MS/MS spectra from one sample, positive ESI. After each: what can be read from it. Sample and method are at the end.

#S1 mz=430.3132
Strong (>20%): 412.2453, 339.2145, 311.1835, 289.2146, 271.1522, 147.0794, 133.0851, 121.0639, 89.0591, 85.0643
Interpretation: Ion C23H44NO6+, likely [M+NH4]+ of C23H40O6; structure open. (p = 0.94). RT 8.6 min.
Assigned peaks: 271.1522 C14H23O5+; 147.0794 C10H11O+; 121.0639 C8H9O+; 85.0643 C5H9O+

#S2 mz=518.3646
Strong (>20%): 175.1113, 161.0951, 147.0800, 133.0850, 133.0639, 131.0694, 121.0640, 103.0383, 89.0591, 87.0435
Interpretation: Ion C27H52NO8+, likely [M+NH4]+ of C27H48O8; structure open. This scan alone may not settle the call. (p = 0.91). RT 8.7 min.
Assigned peaks: 175.1113 C12H15O+; 161.0951 C11H13O+; 147.0800 C10H11O+; 133.0639 C9H9O+; 131.0694 C6H11O3+; 121.0640 C8H9O+; 103.0383 C4H7O3+; 87.0435 C4H7O2+

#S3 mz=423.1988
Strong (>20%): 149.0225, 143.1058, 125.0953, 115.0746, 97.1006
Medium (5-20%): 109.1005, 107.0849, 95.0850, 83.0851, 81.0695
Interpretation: Ion C22H31O8+, likely [M+H]+ of C22H30O8; structure open. (p = 0.79). RT 9.0 min.
Assigned peaks: 149.0225 C8H5O3+; 143.1058 C8H15O2+; 125.0953 C8H13O+; 115.0746 C6H11O2+; 109.1005 C8H13+; 107.0849 C8H11+; 97.1006 C7H13+; 95.0850 C7H11+; 83.0851 C6H11+; 81.0695 C6H9+

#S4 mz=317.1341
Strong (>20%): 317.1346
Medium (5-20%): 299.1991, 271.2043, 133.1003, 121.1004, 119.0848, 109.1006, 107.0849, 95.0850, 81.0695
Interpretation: Ion C16H22NaO5+, likely [M+Na]+ of C16H22O5; structure open. (p = 0.93). RT 9.0 min.
Assigned peaks: 317.1346 precursor; 133.1003 C10H13+; 121.1004 C9H13+; 119.0848 C9H11+; 109.1006 C8H13+; 107.0849 C8H11+; 95.0850 C7H11+; 81.0695 C6H9+

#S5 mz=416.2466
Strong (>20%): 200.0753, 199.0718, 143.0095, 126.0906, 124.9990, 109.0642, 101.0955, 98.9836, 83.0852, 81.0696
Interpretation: Tentatively bis(2-butoxyethyl) 2-(3-hydroxybutoxy)ethyl phosphate, CCCCOCCOP(=O)(OCCOCCCC)OCCOCCC(C)O or a related isomer (C18H39O8P, [M+H]+). The selected precursor is its M+1 isotope peak. (p = 0.55). RT 9.2 min.

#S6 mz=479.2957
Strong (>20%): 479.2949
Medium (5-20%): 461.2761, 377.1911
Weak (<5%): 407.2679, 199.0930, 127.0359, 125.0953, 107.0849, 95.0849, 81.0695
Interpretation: Tentative composition C27H43O7+. This scan alone may not settle the call. RT 9.3 min.

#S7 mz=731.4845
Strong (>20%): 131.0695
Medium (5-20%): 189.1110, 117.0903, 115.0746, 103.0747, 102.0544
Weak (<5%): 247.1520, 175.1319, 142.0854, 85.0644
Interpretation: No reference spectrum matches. Tentative formulas, best first: C34H71N2O14+ 0.08. Low-mass fragments fit 131.0695 C6H11O3+, 117.0903 C6H13O2+, 115.0746 C6H11O2+, 103.0747 C5H11O2+, 102.0544 C4H8NO2+. RT 9.4 min.

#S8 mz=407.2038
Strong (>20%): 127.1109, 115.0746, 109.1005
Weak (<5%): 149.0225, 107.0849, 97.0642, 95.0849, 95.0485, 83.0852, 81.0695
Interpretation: Tentative composition C22H31O7+. (p = 0.77). RT 9.4 min.
Assigned peaks: 127.1109 C8H15O+; 115.0746 C6H11O2+; 109.1005 C8H13+; 83.0852 C6H11+

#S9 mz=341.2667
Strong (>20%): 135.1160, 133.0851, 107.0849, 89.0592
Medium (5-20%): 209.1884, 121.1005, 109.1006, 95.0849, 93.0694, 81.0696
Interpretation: Tentatively 3-[(Z)-tetradec-9-enoyl]oxyhexanoic acid, CCCCC=CCCCCCCCC(=O)OC(CCC)CC(=O)O or a related isomer (C20H36O4, [M+H]+). (p = 0.53). RT 9.5 min.
Possible structures for C20H36O4 [M+H]+ (probability): 3-[(Z)-tetradec-9-enoyl]oxyhexanoic acid, CCCCC=CCCCCCCCC(=O)OC(CCC)CC(=O)O 0.20; none of these 0.80
Assigned peaks: 209.1884 C14H25O+; 135.1160 C10H15+; 121.1005 C9H13+; 109.1006 C8H13+; 107.0849 C8H11+; 95.0849 C7H11+; 93.0694 C7H9+; 81.0696 C6H9+

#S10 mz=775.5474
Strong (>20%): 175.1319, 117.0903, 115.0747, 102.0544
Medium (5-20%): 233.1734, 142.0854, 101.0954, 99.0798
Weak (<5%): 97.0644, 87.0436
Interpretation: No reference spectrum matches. No formula scored well. Low-mass fragments fit 142.0854 C7H12NO2+, 117.0903 C6H13O2+, 115.0747 C6H11O2+, 102.0544 C4H8NO2+, 101.0954 C6H13O+, 99.0798 C6H11O+. RT 9.7 min.

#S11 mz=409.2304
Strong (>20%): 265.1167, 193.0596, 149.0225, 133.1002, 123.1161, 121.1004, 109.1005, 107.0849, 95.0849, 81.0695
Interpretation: Tentative composition C21H33N2O6+. Another ion of the same compound would help confirm this. (p = 0.65). RT 9.7 min.
Assigned peaks: 265.1167 C13H17N2O4+; 193.0596 C9H9N2O3+; 149.0225 C8H5O3+; 133.1002 C10H13+; 123.1161 C9H15+; 121.1004 C9H13+; 109.1005 C8H13+; 107.0849 C8H11+; 95.0849 C7H11+; 81.0695 C6H9+

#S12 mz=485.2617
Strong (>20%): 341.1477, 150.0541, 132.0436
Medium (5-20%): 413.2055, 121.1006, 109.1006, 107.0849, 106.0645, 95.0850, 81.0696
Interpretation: Tentative composition C27H37N2O6+. (p = 0.61). RT 9.8 min.
Assigned peaks: 413.2055 C23H29N2O5+ (C4H8O lost); 341.1477 C19H21N2O4+; 150.0541 C8H8NO2+; 132.0436 C8H6NO+; 121.1006 C9H13+; 109.1006 C8H13+; 107.0849 C8H11+; 106.0645 C7H8N+; 95.0850 C7H11+; 81.0696 C6H9+

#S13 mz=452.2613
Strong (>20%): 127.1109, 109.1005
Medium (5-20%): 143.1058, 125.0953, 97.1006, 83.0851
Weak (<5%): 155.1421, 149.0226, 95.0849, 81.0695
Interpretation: Ion C24H38NO7+, likely [M+NH4]+ of C24H34O7; structure open. Another ion of the same compound would help confirm this. (p = 0.87). RT 10.0 min.
Assigned peaks: 143.1058 C8H15O2+; 127.1109 C8H15O+; 125.0953 C8H13O+; 109.1005 C8H13+; 97.1006 C7H13+; 83.0851 C6H11+

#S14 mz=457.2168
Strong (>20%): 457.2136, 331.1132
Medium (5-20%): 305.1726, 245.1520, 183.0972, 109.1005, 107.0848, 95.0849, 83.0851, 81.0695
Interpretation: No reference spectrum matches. Tentative formulas, best first: C19H38O10P+ 0.66; C24H34NaO7+ 0.12. Top candidate: [M+H]+ of C19H37O10P. If C19H38O10P+: fragments: 331.1132 C11H24O9P+, 305.1726 C18H25O4+, 245.1520 C16H21O2+, 109.1005 C8H13+, 107.0848 C8H11+, 95.0849 C7H11+, 83.0851 C6H11+, 81.0695 C6H9+. RT 10.0 min.

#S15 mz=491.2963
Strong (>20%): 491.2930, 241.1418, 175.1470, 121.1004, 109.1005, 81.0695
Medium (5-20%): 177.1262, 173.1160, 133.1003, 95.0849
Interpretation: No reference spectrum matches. Tentative formulas, best first: C28H43O7+ 0.74. If C28H43O7+: assigned ions: 241.1418 C13H21O4+, 177.1262 C12H17O+, 175.1470 C13H19+, 173.1160 C9H17O3+, 133.1003 C10H13+, 121.1004 C9H13+, 109.1005 C8H13+, 95.0849 C7H11+, 81.0695 C6H9+. RT 10.0 min.

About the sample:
Source given for the study: environmental samples
Mass spectrometer: Q Exactive
Study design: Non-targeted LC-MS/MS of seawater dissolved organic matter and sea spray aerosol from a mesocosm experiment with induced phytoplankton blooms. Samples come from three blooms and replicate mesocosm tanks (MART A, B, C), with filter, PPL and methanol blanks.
Sample metadata: setting: BEAST 2018 mesocosm experiment; time: time point B; material: sea spray aerosol; bloom: 2
Study: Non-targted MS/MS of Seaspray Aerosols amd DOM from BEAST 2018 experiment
Tags: DOM, Seaspray, Aerosol
